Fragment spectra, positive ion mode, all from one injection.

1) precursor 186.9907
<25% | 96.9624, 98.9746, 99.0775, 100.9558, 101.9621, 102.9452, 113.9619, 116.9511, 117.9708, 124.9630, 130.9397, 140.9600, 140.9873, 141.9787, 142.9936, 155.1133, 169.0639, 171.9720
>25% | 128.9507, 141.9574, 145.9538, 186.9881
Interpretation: Reads as inorganic or metal-containing ion. Estimated probability 0.80. It comes off at 20.6 min.

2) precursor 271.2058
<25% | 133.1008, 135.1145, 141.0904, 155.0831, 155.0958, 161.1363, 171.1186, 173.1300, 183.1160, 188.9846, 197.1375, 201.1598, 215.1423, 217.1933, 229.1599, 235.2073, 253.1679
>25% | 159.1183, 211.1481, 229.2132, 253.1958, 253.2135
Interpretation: Tentative composition C19H27O+. It comes off at 20.6 min.

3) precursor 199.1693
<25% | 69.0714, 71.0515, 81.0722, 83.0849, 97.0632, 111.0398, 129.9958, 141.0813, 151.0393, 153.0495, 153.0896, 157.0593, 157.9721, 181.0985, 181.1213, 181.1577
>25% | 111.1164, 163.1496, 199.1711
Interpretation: Ion C12H23O2+, likely [M+H]+ of C12H22O2; structure open. Estimated probability 0.71. It comes off at 20.6 min.
Peaks:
69.0714: C5H9+
83.0849: C6H11+
97.0632: C6H9O+
111.1164: C8H15+
163.1496: C12H19+
181.1577: C12H21O+
199.1711: precursor

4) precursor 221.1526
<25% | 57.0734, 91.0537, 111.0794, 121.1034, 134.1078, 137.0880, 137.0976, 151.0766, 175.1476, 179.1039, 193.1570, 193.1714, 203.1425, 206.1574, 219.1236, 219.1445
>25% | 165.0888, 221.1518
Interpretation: The ion is C14H21O2+. This scan alone may not settle the call. It comes off at 20.6 min.

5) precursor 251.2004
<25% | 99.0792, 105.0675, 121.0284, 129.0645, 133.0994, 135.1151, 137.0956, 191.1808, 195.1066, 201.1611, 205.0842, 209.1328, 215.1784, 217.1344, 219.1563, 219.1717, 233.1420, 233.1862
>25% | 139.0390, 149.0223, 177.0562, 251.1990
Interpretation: Tentative composition C16H27O2+. Another ion of the same compound would help confirm this. It comes off at 20.7 min.

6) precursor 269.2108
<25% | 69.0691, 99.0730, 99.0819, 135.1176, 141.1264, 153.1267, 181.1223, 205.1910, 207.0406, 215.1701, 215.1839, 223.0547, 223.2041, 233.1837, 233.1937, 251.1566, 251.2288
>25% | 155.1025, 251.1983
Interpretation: Precursor loses CH2O2 to 223.2041. Low-mass fragments fit 135.1176 C10H15+. It comes off at 20.7 min.

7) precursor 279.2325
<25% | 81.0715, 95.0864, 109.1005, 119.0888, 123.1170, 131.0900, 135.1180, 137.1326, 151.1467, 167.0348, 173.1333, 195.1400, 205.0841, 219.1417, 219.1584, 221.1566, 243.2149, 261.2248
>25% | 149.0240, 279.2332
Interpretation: Tentative composition C18H31O2+. Another ion of the same compound would help confirm this. Much of the strong signal is not assigned to this ion. It comes off at 20.7 min.

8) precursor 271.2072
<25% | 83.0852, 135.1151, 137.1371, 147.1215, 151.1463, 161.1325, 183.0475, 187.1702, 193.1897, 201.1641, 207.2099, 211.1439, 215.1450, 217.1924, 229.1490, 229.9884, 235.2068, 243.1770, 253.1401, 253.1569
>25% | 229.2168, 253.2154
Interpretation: The ion is C19H27O+. This scan alone may not settle the call. It comes off at 20.7 min.

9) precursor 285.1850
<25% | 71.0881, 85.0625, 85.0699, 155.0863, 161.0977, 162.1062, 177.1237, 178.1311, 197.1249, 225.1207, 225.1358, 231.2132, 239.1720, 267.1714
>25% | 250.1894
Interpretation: Tentative composition C19H25O2+. This scan alone may not settle the call. Much of the strong signal is not assigned to this ion. It comes off at 20.7 min.

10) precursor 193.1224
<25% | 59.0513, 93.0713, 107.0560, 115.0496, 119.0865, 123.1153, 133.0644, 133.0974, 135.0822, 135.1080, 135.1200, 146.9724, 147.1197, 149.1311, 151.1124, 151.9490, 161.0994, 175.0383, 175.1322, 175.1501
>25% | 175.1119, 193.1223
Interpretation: Ion C12H17O2+, likely [M+H]+ of C12H16O2; structure open. Estimated probability 0.81. It comes off at 20.8 min.
Peaks:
93.0713: C7H9+
119.0865: C9H11+
123.1153: C9H15+
133.0644: C9H9O+
135.0822: C9H11O+
149.1311: C11H17+
151.1124: C10H15O+
175.1119: C12H15O+
193.1223: precursor

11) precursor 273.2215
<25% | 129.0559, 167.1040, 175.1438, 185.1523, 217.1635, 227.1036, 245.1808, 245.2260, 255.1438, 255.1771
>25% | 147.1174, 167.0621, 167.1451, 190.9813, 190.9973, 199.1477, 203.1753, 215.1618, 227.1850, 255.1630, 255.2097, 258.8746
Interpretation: Tentative composition C19H29O+. It comes off at 20.8 min.

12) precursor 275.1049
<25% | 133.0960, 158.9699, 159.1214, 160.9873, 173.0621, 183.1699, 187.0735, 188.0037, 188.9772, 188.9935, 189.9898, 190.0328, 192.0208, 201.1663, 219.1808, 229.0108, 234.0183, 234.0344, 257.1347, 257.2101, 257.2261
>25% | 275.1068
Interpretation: The ion is C17H16NaO2+. Another ion of the same compound would help confirm this. It comes off at 20.8 min.

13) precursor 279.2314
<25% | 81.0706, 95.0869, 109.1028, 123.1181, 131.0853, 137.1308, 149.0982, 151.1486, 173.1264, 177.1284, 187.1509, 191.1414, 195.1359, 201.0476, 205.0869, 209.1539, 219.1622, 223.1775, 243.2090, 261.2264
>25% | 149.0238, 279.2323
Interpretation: The ion is C18H31O2+. It comes off at 20.9 min.

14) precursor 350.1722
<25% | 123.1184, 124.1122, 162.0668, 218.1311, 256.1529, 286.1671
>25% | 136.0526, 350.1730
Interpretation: Ranked ion formulas (unconfirmed): C15H29NO6P+ (100% of fragment height). It comes off at 21.4 min.

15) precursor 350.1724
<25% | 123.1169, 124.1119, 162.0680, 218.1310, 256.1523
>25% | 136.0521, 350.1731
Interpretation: Ranked ion formulas (unconfirmed): C15H29NO6P+ (92% of fragment height). It comes off at 21.5 min.

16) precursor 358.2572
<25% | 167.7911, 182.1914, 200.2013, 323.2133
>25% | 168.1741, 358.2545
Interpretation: Ranked ion formulas (unconfirmed): C19H36NO5+ (90% of fragment height). The first would be C19H35NO5 as [M+H]+. If C19H36NO5+: fragment formulas: 200.2013 C12H26NO+, 182.1914 C12H24N+, 168.1741 C11H22N+. It comes off at 21.6 min.

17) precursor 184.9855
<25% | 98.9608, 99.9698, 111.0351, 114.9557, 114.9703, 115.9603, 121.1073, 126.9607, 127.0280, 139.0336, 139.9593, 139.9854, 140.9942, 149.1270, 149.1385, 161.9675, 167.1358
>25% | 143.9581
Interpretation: Reads as inorganic or metal-containing ion. Estimated probability 0.80. It comes off at 21.7 min.

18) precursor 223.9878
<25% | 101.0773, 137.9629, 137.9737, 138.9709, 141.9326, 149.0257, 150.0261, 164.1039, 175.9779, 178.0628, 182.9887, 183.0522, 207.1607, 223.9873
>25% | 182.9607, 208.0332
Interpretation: Reads as inorganic or metal-containing ion. Estimated probability 0.80. It comes off at 21.8 min.

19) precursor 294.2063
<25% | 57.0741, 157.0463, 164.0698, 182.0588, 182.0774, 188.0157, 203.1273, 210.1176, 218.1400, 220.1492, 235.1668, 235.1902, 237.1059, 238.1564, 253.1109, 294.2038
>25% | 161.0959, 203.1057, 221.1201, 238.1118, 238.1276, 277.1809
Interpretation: The ion is C17H28NO3+. This scan alone may not settle the call. Much of the strong signal is not assigned to this ion. It comes off at 21.8 min.

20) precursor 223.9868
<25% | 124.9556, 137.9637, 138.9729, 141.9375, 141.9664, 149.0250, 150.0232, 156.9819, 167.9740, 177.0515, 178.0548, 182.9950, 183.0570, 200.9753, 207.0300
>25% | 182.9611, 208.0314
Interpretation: Reads as inorganic or metal-containing ion. Estimated probability 0.80. It comes off at 21.9 min.

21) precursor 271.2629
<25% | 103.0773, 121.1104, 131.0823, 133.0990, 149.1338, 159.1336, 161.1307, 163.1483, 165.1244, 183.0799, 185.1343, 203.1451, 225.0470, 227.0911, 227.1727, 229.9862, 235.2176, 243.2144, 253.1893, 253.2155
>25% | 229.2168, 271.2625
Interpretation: Tentative composition C17H35O2+. It comes off at 22.0 min.

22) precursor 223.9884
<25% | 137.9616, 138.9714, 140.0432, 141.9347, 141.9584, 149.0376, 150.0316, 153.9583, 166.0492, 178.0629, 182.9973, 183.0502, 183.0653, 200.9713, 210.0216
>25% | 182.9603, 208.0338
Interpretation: Reads as inorganic or metal-containing ion. Estimated probability 0.80. It comes off at 22.0 min.

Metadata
MS platform: TripleTOF 5600
Preparation in this study: Cell-free supernatant lyophilized, extracted with cold acetone, resuspended in water:acetonitrile 95:5. Phenyl-Hexyl nanoLC, TripleTOF 5600+ ESI positive, data-dependent acquisition.
Treatment: 1 M NaCl (optimal)
Material: culture medium
Run type: medium control
Method: TripleTOF 5600+ positive, Phenyl-Hexyl nanoLC
Project: Untargeted Metabolomics of cell-free extracts from Aspergillus sydowii grown under low- and high-salt conditions
Keywords: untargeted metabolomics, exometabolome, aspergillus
